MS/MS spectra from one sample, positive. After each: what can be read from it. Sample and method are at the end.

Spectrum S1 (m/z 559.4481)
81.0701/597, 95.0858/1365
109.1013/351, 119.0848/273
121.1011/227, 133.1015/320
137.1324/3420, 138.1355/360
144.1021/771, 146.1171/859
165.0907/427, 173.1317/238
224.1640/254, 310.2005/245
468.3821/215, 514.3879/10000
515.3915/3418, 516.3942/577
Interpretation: Precursor loses C2H7N to 514.3879. Fragments with one fitting formula: 95.0858 C7H11+, 81.0701 C6H9+. RT = 17.8 min

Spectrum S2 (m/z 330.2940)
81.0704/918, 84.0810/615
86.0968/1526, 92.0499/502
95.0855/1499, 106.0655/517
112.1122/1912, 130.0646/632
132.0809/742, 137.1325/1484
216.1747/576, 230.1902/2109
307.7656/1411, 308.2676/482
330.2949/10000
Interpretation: Fragments with one fitting formula: 130.0646 C9H8N+, 112.1122 C7H14N+, 106.0655 C7H8N+, 95.0855 C7H11+, 92.0499 C6H6N+, 86.0968 C5H12N+, 84.0810 C5H10N+, 81.0704 C6H9+. Commonly read as 130.0646 (indole methylene), 86.0968 (leucine or isoleucine immonium), 84.0810 (lysine or pipecolate immonium), though other structures fit. RT = 22.0 min

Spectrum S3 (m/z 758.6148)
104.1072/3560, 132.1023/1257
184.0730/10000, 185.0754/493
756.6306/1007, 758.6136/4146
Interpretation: Ion C42H85N3O6P+, likely [M+NH4]+ of C42H81N2O6P; structure open. Confidence 0.71. RT = 18.3 min.
Assigned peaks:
  104.1072 = C5H14NO+
  132.1023 = C6H14NO2+
  184.0730 = C5H15NO4P+
  758.6136 = precursor

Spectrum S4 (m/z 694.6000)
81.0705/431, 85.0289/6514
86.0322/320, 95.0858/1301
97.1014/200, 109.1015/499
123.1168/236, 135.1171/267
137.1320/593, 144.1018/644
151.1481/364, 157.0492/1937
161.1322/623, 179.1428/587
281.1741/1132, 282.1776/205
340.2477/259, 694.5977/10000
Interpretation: Best ion formula, uncertain: C42H80NO6+. Confidence 0.56. RT = 18.2 min.
Assigned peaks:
  81.0705 = C6H9+
  85.0289 = C4H5O2+
  95.0858 = C7H11+
  109.1015 = C8H13+
  151.1481 = C11H19+
  157.0492 = C7H9O4+
  161.1322 = C12H17+
  179.1428 = C12H19O+
  281.1741 = C16H25O4+
  694.5977 = precursor

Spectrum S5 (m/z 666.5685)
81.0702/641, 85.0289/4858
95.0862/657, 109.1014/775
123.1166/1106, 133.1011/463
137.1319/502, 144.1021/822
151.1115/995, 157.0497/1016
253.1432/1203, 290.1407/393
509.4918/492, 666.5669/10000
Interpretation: Candidate ion formulas, none certain: C40H76NO6+, score 0.48. Fragments with one fitting formula: 109.1014 C8H13+, 95.0862 C7H11+, 85.0289 C4H5O2+, 81.0702 C6H9+. RT = 17.9 min

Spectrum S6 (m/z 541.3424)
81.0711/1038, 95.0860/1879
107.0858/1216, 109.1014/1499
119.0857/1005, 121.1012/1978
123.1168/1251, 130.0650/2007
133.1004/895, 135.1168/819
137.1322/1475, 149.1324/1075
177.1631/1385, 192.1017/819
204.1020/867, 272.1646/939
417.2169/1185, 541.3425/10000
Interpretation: Fragments with one fitting formula: 149.1324 C11H17+, 130.0650 C9H8N+, 119.0857 C9H11+, 109.1014 C8H13+, 107.0858 C8H11+, 95.0860 C7H11+, 81.0711 C6H9+. Commonly read as 130.0650 (indole methylene), though other structures fit. RT = 16.9 min

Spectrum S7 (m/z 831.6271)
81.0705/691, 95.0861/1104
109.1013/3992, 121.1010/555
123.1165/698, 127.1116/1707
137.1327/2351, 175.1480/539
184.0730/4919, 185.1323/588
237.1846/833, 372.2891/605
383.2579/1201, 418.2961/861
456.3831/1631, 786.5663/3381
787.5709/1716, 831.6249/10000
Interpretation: Precursor loses C2H7N to 786.5663. Fragments with one fitting formula: 109.1013 C8H13+, 95.0861 C7H11+, 81.0705 C6H9+. RT = 18.0 min

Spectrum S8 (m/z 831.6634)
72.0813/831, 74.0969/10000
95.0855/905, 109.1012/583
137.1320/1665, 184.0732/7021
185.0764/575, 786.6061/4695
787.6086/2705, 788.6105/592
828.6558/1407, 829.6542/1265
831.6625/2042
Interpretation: Precursor loses C2H7N to 786.6061. Fragments with one fitting formula: 109.1012 C8H13+, 95.0855 C7H11+, 74.0969 C4H12N+, 72.0813 C4H10N+. RT = 21.6 min

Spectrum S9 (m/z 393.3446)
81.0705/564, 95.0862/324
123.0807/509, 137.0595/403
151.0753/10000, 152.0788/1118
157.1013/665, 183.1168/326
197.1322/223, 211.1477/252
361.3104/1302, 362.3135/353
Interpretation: Candidate ion formulas, none certain: C24H45N2O2+, score 0.17. Fragments with one fitting formula: 157.1013 C12H13+, 81.0705 C6H9+. RT = 17.0 min

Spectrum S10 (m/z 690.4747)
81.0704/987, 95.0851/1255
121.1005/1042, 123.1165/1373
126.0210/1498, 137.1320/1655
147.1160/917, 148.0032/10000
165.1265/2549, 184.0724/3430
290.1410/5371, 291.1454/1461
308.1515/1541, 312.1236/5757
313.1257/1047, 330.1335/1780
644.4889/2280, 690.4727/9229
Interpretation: Fragments with one fitting formula: 95.0851 C7H11+, 81.0704 C6H9+. RT = 21.7 min

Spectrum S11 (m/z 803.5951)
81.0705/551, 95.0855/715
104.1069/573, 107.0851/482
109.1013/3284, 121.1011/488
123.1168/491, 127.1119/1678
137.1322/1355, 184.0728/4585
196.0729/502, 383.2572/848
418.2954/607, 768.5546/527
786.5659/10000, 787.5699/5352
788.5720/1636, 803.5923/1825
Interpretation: Precursor loses NH3 to 786.5659. Fragments with one fitting formula: 109.1013 C8H13+, 104.1069 C5H14NO+, 95.0855 C7H11+, 81.0705 C6H9+. RT = 18.0 min

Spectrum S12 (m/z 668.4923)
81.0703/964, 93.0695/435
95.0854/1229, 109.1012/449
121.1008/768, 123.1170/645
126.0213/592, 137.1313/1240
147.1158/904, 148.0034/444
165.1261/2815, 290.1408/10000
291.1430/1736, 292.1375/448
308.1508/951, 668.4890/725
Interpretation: Fragments with one fitting formula: 95.0854 C7H11+, 81.0703 C6H9+. RT = 24.5 min

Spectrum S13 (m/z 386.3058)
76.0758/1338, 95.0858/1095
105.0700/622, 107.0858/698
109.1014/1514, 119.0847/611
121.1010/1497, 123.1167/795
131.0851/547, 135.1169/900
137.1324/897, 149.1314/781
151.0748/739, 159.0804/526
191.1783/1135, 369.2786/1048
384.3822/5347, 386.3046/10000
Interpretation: Ion C25H40NO2+, likely [M+H]+ of C25H39NO2; structure open. Confidence 0.71. RT = 17.4 min.
Assigned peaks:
  76.0758 = C3H10NO+
  95.0858 = C7H11+
  105.0700 = C8H9+
  107.0858 = C8H11+
  109.1014 = C8H13+
  119.0847 = C9H11+
  131.0851 = C10H11+
  149.1314 = C11H17+
  151.0748 = C9H11O2+
  159.0804 = C11H11O+
  191.1783 = C14H23+
  369.2786 = C25H37O2+ loss of NH3
  386.3046 = precursor

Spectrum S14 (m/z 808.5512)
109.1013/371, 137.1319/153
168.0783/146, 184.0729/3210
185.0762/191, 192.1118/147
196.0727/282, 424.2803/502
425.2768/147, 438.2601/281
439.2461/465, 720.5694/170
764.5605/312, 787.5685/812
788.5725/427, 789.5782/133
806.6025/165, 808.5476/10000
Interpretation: Best ion formula, uncertain: C45H79NO9P+. RT = 18.0 min.
Assigned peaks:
  109.1013 = C8H13+
  168.0783 = C5H15NO3P+
  184.0729 = C5H15NO4P+
  196.0727 = C6H15NO4P+
  424.2803 = C20H43NO6P+
  720.5694 = C43H79NO5P+ loss of C2O4
  764.5605 = C44H79NO7P+ loss of CO2
  808.5476 = precursor

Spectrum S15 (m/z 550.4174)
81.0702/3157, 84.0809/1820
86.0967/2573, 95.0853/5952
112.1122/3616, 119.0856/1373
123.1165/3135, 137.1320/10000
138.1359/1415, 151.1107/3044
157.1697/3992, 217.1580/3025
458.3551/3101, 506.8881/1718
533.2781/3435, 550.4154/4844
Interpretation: Fragments with one fitting formula: 157.1697 C9H21N2+, 119.0856 C9H11+, 112.1122 C7H14N+, 95.0853 C7H11+, 86.0967 C5H12N+, 84.0809 C5H10N+, 81.0702 C6H9+. Commonly read as 86.0967 (leucine or isoleucine immonium), 84.0809 (lysine or pipecolate immonium), though other structures fit. RT = 24.8 min

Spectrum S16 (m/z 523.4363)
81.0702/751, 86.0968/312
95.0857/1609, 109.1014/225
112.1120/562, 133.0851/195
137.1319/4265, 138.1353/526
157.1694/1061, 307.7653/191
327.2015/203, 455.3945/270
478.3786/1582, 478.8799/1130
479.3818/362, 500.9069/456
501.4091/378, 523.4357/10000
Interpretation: Precursor loses C2H7N to 478.3786. Fragments with one fitting formula: 157.1694 C9H21N2+, 112.1120 C7H14N+, 109.1014 C8H13+, 95.0857 C7H11+, 86.0968 C5H12N+, 81.0702 C6H9+. RT = 24.8 min

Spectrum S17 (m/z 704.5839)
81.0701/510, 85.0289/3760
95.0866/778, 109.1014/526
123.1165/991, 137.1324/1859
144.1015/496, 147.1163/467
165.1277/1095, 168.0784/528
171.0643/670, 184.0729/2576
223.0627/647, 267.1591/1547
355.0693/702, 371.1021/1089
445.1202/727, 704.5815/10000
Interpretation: Fragments with one fitting formula: 147.1163 C11H15+, 109.1014 C8H13+, 95.0866 C7H11+, 85.0289 C4H5O2+, 81.0701 C6H9+. RT = 17.5 min

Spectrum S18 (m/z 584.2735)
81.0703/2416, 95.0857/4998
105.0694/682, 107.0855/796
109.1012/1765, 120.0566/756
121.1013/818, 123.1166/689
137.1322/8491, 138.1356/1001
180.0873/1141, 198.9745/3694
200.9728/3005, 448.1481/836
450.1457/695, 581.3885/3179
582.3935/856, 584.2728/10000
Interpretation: Fragments with one fitting formula: 109.1012 C8H13+, 107.0855 C8H11+, 105.0694 C8H9+, 95.0857 C7H11+, 81.0703 C6H9+. RT = 16.8 min

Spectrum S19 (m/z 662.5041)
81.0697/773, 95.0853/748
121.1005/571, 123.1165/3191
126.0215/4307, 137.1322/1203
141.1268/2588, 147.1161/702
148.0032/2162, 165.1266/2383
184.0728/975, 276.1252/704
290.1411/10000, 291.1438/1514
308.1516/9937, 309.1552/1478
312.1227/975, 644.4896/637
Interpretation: Candidate ion formulas, none certain: C36H72NO7S+, score 0.43. Fragments with one fitting formula: 95.0853 C7H11+, 81.0697 C6H9+. RT = 21.7 min

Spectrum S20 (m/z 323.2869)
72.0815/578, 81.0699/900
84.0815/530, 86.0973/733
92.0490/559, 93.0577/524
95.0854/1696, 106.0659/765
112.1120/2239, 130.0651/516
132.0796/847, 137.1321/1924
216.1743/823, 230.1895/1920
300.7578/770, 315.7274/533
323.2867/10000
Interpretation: Fragments with one fitting formula: 112.1120 C7H14N+, 106.0659 C7H8N+, 95.0854 C7H11+, 92.0490 C6H6N+, 86.0973 C5H12N+, 84.0815 C5H10N+, 81.0699 C6H9+, 72.0815 C4H10N+. Commonly read as 86.0973 (leucine or isoleucine immonium), 84.0815 (lysine or pipecolate immonium), though other structures fit. RT = 22.0 min

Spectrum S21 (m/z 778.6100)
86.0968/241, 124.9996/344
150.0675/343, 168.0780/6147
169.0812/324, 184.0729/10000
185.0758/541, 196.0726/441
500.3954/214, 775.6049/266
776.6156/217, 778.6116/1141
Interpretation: Likely the lipid PC O-38:4 (C46H86NO7P, [M+H-H2O]+). Confidence 0.81. RT = 24.9 min.
Assigned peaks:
  168.0780 = C5H15NO3P+
  184.0729 = C5H15NO4P+
  196.0726 = C6H15NO4P+
  778.6116 = precursor

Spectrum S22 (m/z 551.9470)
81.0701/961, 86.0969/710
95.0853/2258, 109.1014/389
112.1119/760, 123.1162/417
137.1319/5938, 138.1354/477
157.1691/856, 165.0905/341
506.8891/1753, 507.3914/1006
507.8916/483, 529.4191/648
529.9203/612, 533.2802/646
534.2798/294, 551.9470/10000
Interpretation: Precursor loses C2H7N to 506.8891. Fragments with one fitting formula: 157.1691 C9H21N2+, 112.1119 C7H14N+, 109.1014 C8H13+, 95.0853 C7H11+, 86.0969 C5H12N+, 81.0701 C6H9+. RT = 24.6 min

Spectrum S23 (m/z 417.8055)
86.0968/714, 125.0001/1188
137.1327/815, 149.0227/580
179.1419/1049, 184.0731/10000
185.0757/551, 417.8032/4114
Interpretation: Fragments with one fitting formula: 86.0968 C5H12N+. RT = 17.7 min

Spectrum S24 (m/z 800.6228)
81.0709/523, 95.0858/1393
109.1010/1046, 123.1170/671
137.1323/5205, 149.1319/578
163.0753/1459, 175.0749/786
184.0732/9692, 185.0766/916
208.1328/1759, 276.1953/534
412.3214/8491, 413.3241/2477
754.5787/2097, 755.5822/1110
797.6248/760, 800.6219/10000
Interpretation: Precursor loses C2H6O to 754.5787. Fragments with one fitting formula: 149.1319 C11H17+, 109.1010 C8H13+, 95.0858 C7H11+, 81.0709 C6H9+. RT = 21.6 min

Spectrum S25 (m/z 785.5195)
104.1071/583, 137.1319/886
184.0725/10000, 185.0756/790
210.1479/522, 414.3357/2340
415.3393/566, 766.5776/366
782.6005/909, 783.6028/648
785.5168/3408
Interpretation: Fragments with one fitting formula: 104.1071 C5H14NO+. RT = 17.2 min

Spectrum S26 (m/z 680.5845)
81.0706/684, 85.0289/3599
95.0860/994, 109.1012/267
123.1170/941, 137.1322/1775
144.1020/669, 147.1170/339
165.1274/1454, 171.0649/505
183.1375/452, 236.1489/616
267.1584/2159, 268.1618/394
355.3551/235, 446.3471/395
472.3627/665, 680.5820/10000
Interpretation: Candidate ion formulas, none certain: C41H78NO6+, score 0.41. Fragments with one fitting formula: 147.1170 C11H15+, 109.1012 C8H13+, 95.0860 C7H11+, 85.0289 C4H5O2+, 81.0706 C6H9+. RT = 18.0 min

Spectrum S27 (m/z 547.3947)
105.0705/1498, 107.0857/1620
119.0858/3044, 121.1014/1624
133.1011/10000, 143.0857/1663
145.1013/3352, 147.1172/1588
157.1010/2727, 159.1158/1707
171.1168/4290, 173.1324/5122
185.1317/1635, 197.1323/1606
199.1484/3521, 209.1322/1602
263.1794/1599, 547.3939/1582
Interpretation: Best ion formula, uncertain: C40H51O+. Class: Prenol lipids. Confidence 0.54. RT = 19.8 min.
Assigned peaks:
  105.0705 = C8H9+
  107.0857 = C8H11+
  119.0858 = C9H11+
  143.0857 = C11H11+
  145.1013 = C11H13+
  147.1172 = C11H15+
  157.1010 = C12H13+
  159.1158 = C12H15+
  171.1168 = C13H15+
  173.1324 = C13H17+
  185.1317 = C14H17+
  197.1323 = C15H17+
  199.1484 = C15H19+
  209.1322 = C16H17+
  263.1794 = C20H23+
  547.3939 = precursor

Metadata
Organism: Tethya (sponge)
Study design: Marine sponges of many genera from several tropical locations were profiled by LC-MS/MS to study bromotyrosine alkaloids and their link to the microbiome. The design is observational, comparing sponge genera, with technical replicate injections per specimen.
Material: frozen sponge tissue
Method: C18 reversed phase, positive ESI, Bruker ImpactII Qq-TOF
Setting: Solomon Islands
Extract: dichloromethane-methanol (1:1)
Title: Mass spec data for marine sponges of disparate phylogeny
Tags: Marine sponge, Natural products
